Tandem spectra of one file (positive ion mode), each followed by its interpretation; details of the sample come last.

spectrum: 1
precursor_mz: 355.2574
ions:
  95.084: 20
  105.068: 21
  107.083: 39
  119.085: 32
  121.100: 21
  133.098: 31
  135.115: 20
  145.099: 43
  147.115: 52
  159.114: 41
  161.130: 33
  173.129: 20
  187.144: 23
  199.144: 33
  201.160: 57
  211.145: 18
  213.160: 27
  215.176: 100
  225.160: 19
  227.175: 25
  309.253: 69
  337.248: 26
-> Candidate ion formulas, none certain: C19H35N2O4+, score 0.72. If right, neutral C19H34N2O4, [M+H]+. Under C19H35N2O4+: main product ions: 337.248 C19H33N2O3+, 309.253 C18H33N2O2+, 227.175 C12H23N2O2+, 225.160 C12H21N2O2+, 215.176 C11H23N2O2+, 213.160 C11H21N2O2+, 211.145 C11H19N2O2+, 201.160 C10H21N2O2+, 199.144 C10H19N2O2+, 187.144 C9H19N2O2+, 173.129 C8H17N2O2+, 161.130 C7H17N2O2+, 159.114 C7H15N2O2+, 133.098 C5H13N2O2+, 121.100 C9H13+, 119.085 C9H11+, 107.083 C3H11N2O2+, 95.084 C7H11+. Precursor loses H2O to 337.248, CH2O2 to 309.253. Retention 7.7 min.

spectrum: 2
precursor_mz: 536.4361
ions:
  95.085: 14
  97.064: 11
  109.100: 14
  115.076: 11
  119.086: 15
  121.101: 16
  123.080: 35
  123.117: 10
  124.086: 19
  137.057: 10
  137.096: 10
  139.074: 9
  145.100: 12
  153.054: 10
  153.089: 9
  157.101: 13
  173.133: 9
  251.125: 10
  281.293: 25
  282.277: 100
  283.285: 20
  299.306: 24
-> By mass alone: 123.117 C9H15+. Retention 11.7 min.

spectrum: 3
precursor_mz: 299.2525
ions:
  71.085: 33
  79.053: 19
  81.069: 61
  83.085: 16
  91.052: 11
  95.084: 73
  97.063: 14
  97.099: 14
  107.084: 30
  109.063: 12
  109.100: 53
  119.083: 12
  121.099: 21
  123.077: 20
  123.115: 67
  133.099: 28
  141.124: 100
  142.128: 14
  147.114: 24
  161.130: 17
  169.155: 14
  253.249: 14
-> By mass alone: 83.085 C6H11+, 71.085 C5H11+. Retention 7.8 min.

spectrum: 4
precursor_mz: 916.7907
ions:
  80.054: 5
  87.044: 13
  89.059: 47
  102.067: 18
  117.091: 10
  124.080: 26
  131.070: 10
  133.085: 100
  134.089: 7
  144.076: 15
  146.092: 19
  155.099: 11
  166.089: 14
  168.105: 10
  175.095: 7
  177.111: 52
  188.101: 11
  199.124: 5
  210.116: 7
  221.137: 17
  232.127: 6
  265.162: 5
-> By mass alone: 89.059 C4H9O2+, 87.044 C4H7O2+. Retention 5.5 min.

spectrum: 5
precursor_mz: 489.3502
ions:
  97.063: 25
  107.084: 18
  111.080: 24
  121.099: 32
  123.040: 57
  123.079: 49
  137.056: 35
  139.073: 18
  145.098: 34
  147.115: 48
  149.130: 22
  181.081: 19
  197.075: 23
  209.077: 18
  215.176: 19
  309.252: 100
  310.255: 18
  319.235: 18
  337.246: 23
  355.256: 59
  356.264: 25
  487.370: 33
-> No annotation. Retention 8.5 min.

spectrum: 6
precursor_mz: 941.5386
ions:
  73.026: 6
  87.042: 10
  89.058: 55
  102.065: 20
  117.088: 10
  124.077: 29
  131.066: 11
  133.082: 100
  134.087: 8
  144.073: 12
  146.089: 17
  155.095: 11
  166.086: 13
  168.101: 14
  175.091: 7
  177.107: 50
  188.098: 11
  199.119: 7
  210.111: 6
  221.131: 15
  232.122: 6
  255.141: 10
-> By mass alone: 124.077 C7H10NO+, 102.065 C3H8N3O+. Retention 5.5 min.

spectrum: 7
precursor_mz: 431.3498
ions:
  95.085: 7  # C7H11+
  97.065: 9  # C6H9O+
  99.043: 7  # C5H7O2+
  123.080: 17
  124.086: 11
  135.080: 7  # C9H11O+
  137.094: 9  # C9H13O+
  139.075: 8  # C8H11O2+
  149.095: 10  # C10H13O+
  151.075: 10  # C9H11O2+
  163.110: 18  # C11H15O+
  165.090: 100  # C10H13O2+
  166.095: 12
  167.069: 37  # C9H11O3+
  169.085: 9  # C9H13O3+
  177.090: 24  # C11H13O2+
  177.126: 7  # C12H17O+
  191.105: 13  # C12H15O2+
  205.120: 19  # C13H17O2+
  219.136: 7
  429.368: 10
  431.347: 10
-> Ion formula probably C28H47O3+. This scan alone may not settle the call. Retention 10.6 min.
Structure candidates for C28H46O3 [M+H]+, most likely first: CC1=C(C)C2=C(CCC(C)(CCCC(C)CCCC(C)CCCC(C)C)O2)C(=O)C1=O: 0.06; CC(=CCC1=C(O)C(C)=C(C)C(=O)C1=O)CCCC(C)CCCC(C)CCCC(C)C: 0.03; Cc1c(O)cc2c(c1C)OC(C)(CCCC(C)CCCC(C)CCCC(C)C)CC2=O: 0.03; other: 0.88

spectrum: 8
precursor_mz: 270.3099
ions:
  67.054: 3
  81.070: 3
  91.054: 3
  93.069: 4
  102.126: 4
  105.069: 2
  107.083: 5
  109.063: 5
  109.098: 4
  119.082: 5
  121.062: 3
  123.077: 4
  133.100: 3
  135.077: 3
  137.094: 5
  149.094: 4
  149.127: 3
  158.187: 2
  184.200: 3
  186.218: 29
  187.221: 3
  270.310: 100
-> Not annotated. Retention 6.7 min.

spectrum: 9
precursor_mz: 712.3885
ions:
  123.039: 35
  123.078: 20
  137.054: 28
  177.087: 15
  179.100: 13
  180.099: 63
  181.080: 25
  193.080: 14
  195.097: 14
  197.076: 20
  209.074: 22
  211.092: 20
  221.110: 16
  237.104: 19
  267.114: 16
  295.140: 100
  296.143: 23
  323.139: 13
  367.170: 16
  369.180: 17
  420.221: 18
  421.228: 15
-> Unassigned. Retention 6.7 min.

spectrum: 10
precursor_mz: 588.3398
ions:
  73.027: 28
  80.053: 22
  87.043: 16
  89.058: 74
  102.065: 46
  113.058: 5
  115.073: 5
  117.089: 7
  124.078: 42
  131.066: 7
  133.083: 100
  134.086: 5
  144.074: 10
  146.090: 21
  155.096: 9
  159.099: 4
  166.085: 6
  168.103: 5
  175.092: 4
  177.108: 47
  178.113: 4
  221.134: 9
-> By mass alone: 89.058 C4H9O2+, 87.043 C4H7O2+, 73.027 C3H5O2+. Retention 5.6 min.

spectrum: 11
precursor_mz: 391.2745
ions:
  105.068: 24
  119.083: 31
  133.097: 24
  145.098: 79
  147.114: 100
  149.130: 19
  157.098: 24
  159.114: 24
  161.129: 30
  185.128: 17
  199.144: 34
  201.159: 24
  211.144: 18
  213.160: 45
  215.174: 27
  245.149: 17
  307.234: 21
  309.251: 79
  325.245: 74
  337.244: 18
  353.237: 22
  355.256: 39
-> Precursor loses 3 H2O to 337.244. Retention 6.3 min.

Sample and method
Species: Homo sapiens
Acquired on: maXis
Extract: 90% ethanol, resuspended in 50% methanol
Material: feces (swab extract)
Method: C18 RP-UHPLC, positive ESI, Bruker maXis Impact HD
Dataset: feeding study
Tags: human, fecal, swab wash test
